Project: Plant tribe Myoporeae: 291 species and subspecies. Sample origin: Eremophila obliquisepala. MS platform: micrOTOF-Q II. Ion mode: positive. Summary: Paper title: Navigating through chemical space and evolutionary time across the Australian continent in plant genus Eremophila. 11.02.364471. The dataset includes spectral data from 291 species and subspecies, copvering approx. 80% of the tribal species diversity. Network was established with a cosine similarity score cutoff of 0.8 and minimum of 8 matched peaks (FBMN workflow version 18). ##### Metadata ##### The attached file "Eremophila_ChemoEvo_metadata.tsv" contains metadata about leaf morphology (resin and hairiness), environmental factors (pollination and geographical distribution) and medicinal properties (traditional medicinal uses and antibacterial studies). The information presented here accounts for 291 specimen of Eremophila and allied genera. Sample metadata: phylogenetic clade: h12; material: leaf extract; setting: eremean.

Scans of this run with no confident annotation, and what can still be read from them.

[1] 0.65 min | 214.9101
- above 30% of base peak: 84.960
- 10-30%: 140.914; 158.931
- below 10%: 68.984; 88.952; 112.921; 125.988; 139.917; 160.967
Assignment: Likely inorganic or metal-containing ion.

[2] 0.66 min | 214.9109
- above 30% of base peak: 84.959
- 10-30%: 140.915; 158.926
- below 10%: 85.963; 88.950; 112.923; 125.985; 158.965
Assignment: Likely inorganic or metal-containing ion.

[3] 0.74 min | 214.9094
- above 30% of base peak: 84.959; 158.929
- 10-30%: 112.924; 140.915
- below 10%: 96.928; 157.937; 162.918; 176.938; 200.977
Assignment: Likely inorganic or metal-containing ion.

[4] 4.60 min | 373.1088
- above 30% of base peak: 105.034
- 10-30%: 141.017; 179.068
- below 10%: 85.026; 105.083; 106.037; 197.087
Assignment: Tentatively O=C(OCC(O)COC1OC(C(=O)O)C(O)C(O)C1O)c1ccccc1 or a related isomer (C16H20O10, [M+H]+). Likely class: Organooxygen compounds.
Possible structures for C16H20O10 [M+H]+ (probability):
O=C(OCC(O)COC1OC(C(=O)O)C(O)C(O)C1O)c1ccccc1 (0.60)
O=C(OCC(CO)OC1OC(C(=O)O)C(O)C(O)C1O)c1ccccc1 (in silico) (0.07)
not listed (0.33)

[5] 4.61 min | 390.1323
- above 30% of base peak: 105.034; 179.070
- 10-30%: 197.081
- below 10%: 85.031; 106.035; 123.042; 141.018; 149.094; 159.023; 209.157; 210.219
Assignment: Likely metal adduct ion.

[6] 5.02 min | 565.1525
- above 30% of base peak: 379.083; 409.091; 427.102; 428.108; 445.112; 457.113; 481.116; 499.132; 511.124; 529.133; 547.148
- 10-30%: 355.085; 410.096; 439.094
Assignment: Losses from the precursor: H2O to 547.148, 2 H2O to 529.133, 3 H2O to 511.124. Ion C26H29O14+, likely [M+H]+ of C26H28O14; structure open. Likely class: Flavonoids. This scan alone may not settle the call.

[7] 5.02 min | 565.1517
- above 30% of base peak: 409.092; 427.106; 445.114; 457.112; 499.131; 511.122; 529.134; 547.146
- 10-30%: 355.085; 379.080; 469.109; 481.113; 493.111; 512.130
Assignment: Losses from the precursor: H2O to 547.146, 2 H2O to 529.134, 3 H2O to 511.122. Ion C26H29O14+, likely [M+H]+ of C26H28O14; structure open. Likely class: Flavonoids. This scan alone may not settle the call.

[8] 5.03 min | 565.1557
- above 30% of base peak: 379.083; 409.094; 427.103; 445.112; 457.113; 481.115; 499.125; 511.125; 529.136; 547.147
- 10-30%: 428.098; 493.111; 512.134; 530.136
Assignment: Losses from the precursor: H2O to 547.147, 2 H2O to 529.136, 3 H2O to 511.125. Tentatively Isoschaftoside, O=c1cc(-c2ccc(O)cc2)oc2c(C3OC(CO)C(O)C(O)C3O)c(O)c(C3OCC(O)C(O)C3O)c(O)c12 or a related isomer (C26H28O14, [M+H]+). Likely class: Flavonoids.

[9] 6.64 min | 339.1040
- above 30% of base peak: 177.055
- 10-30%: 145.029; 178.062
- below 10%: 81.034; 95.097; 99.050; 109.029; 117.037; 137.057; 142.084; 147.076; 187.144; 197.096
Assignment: Losses from the precursor: C6H10O5 to 177.055. Tentative composition C16H19O8+. Likely class: Cinnamic acids and derivatives.

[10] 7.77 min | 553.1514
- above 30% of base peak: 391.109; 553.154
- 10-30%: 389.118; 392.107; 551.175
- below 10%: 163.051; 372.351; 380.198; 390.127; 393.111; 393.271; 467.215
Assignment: Tentative composition C23H30NaO14+. This ion alone may not settle the call.

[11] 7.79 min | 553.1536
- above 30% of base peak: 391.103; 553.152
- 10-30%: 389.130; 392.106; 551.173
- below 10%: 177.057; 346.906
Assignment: Losses from the precursor: C6H10O5 to 391.103. Tentative composition C25H29O14+.
Possible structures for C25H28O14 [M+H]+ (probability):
6-Hydroxymyricetin 3,6,3',5'-tetramethyl ether 7-glucoside, COc1cc(-c2oc3cc(OC4OC(CO)C(O)C(O)C4O)c(OC)c(O)c3c(=O)c2OC)cc(OC)c1O (0.38)
not listed (0.62)

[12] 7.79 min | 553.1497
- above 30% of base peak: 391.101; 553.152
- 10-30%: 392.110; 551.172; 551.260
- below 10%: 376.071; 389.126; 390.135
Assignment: Losses from the precursor: C6H10O5 to 391.101. Tentative composition C25H29O14+.
Possible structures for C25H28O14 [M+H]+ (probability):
6-Hydroxymyricetin 3,6,3',5'-tetramethyl ether 7-glucoside, COc1cc(-c2oc3cc(OC4OC(CO)C(O)C(O)C4O)c(OC)c(O)c3c(=O)c2OC)cc(OC)c1O (0.38)
not listed (0.62)

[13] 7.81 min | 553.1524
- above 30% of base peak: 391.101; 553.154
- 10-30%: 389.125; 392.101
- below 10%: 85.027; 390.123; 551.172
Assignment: Losses from the precursor: C6H10O5 to 391.101. Tentative composition C25H29O14+.
Possible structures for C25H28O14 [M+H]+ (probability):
6-Hydroxymyricetin 3,6,3',5'-tetramethyl ether 7-glucoside, COc1cc(-c2oc3cc(OC4OC(CO)C(O)C(O)C4O)c(OC)c(O)c3c(=O)c2OC)cc(OC)c1O (0.38)
not listed (0.62)

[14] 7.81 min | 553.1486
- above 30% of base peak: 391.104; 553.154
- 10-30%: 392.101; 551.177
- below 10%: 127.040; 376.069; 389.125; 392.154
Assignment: Tentative composition C25H29O14+.
Possible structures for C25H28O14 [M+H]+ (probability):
6-Hydroxymyricetin 3,6,3',5'-tetramethyl ether 7-glucoside, COc1cc(-c2oc3cc(OC4OC(CO)C(O)C(O)C4O)c(OC)c(O)c3c(=O)c2OC)cc(OC)c1O (0.38)
not listed (0.62)

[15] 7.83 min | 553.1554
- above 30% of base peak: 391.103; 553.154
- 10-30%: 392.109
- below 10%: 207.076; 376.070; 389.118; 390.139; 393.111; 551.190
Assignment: Losses from the precursor: C6H10O5 to 391.103. Tentative composition C25H29O14+.
Possible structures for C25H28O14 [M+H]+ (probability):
6-Hydroxymyricetin 3,6,3',5'-tetramethyl ether 7-glucoside, COc1cc(-c2oc3cc(OC4OC(CO)C(O)C(O)C4O)c(OC)c(O)c3c(=O)c2OC)cc(OC)c1O (0.38)
not listed (0.62)

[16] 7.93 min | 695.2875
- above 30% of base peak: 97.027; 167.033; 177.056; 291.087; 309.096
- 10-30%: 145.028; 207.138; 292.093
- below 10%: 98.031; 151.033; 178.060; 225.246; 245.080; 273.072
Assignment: Tentative composition C34H47O15+. This scan alone may not settle the call.

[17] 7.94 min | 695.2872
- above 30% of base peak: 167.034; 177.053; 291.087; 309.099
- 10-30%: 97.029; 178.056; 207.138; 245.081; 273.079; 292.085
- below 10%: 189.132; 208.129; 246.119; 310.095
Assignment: Tentative composition C34H47O15+.

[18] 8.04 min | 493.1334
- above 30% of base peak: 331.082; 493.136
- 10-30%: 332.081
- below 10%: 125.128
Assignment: Losses from the precursor: C6H10O5 to 331.082. Tentative composition C23H25O12+.
Possible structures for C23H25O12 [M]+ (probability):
Oenin, COc1cc(-c2[o+]c3cc(O)cc(O)c3cc2OC2OC(CO)C(O)C(O)C2O)cc(OC)c1O (0.30)
COc1cc(OC)c2cc(OC3OC(CO)C(O)C(O)C3O)c(-c3cc(O)c(O)c(O)c3)[o+]c2c1 (0.06)
not listed (0.64)

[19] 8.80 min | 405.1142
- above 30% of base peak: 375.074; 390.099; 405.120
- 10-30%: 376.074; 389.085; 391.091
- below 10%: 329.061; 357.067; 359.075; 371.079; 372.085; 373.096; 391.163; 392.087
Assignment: The ion is C20H21O9+.

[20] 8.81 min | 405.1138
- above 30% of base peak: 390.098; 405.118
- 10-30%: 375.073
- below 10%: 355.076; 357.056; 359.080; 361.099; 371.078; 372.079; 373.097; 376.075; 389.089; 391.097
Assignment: Tentatively 5,3'-Dihydroxy-3,6,7,4',5'-pentamethoxyflavone, COc1cc(-c2oc3cc(OC)c(OC)c(O)c3c(=O)c2OC)cc(O)c1OC or a related isomer (C20H20O9, [M+H]+). Likely class: Flavonoids. This scan alone may not settle the call.

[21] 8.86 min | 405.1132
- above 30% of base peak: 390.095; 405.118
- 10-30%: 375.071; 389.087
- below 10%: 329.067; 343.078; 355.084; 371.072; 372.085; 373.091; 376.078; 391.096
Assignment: Ion C20H21O9+, likely [M+H]+ of C20H20O9; structure open. Likely class: Flavonoids. This scan alone may not settle the call.

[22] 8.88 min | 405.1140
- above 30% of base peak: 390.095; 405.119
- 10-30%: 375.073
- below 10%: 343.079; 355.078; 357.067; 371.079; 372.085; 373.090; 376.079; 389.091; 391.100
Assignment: Tentatively 5,3'-Dihydroxy-3,6,7,4',5'-pentamethoxyflavone, COc1cc(-c2oc3cc(OC)c(OC)c(O)c3c(=O)c2OC)cc(O)c1OC or a related isomer (C20H20O9, [M+H]+). Likely class: Flavonoids.

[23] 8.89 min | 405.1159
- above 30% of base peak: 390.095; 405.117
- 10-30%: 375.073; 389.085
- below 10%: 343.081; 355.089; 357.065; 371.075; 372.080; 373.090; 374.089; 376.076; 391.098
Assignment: Tentatively 5,3'-Dihydroxy-3,6,7,4',5'-pentamethoxyflavone, COc1cc(-c2oc3cc(OC)c(OC)c(O)c3c(=O)c2OC)cc(O)c1OC or a related isomer (C20H20O9, [M+H]+). Likely class: Flavonoids.

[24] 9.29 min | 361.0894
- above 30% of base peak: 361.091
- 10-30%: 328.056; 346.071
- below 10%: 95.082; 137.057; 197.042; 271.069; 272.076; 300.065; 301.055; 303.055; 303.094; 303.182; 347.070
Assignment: Ion C18H17O8+, likely [M+H]+ of C18H16O8; structure open.

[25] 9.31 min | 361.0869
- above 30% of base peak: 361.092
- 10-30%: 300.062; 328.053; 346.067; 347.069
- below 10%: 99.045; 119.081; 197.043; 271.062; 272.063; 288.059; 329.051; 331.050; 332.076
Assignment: Tentative composition C18H17O8+. This scan alone may not settle the call.

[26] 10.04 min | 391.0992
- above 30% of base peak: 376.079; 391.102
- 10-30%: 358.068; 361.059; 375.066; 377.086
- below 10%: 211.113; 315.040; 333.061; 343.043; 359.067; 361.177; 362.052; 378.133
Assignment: Tentative composition C19H19O9+.

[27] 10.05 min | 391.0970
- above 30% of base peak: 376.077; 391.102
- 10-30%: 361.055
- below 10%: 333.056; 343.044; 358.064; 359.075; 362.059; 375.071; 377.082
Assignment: Likely metal adduct ion.

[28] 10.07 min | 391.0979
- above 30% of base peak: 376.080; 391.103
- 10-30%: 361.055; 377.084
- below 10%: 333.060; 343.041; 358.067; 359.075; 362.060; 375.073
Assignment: Likely metal adduct ion.

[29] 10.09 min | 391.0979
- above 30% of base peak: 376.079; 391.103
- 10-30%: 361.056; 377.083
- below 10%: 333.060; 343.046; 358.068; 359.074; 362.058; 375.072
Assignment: Likely metal adduct ion.
